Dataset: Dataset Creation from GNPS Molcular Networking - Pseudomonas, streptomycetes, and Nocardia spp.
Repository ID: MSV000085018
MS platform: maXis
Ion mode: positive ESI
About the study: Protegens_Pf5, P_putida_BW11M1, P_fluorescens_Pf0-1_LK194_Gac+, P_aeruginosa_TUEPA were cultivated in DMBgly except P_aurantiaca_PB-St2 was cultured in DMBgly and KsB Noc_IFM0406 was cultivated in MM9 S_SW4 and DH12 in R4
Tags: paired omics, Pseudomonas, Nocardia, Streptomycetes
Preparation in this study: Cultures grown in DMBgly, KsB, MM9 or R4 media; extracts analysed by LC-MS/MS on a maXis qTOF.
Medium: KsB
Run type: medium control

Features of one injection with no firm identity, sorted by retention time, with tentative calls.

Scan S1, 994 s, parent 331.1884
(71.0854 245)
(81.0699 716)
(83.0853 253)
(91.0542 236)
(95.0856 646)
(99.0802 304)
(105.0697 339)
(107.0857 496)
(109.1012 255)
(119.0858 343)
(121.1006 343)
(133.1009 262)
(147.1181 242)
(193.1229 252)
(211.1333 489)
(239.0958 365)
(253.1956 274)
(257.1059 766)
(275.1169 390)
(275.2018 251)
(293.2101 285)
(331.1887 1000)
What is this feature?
Small ions: 133.1009 C10H13+, 119.0858 C9H11+, 109.1012 C8H13+, 107.0857 C8H11+, 105.0697 C8H9+, 95.0856 C7H11+, 91.0542 C7H7+, 83.0853 C6H11+, 81.0699 C6H9+, 71.0854 C5H11+. No formula scored well. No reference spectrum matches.

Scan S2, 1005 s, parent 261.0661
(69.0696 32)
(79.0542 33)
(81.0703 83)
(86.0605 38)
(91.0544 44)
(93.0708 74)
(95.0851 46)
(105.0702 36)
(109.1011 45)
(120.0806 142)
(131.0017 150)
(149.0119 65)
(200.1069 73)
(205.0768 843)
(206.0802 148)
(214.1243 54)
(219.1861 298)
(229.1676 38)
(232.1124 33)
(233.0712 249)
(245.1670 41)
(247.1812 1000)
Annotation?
Ion formula probably C16H9N2O2+. Another ion of the same compound would help confirm this. Some main peaks are unassigned, so the spectrum may be mixed.

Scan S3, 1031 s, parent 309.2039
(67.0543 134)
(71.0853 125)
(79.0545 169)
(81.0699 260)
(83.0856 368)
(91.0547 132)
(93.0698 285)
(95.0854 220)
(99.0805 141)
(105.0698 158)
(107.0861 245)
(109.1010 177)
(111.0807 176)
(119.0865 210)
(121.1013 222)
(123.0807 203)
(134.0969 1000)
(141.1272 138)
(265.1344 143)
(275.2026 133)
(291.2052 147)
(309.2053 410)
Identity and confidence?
Small ions: 134.0969 C9H12N+, 111.0807 C7H11O+, 109.1010 C8H13+, 107.0861 C8H11+, 105.0698 C8H9+, 99.0805 C6H11O+, 95.0854 C7H11+, 93.0698 C7H9+, 91.0547 C7H7+, 83.0856 C6H11+, 81.0699 C6H9+, 79.0545 C6H7+, 71.0853 C5H11+, 67.0543 C5H7+. No formula scored well. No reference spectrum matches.
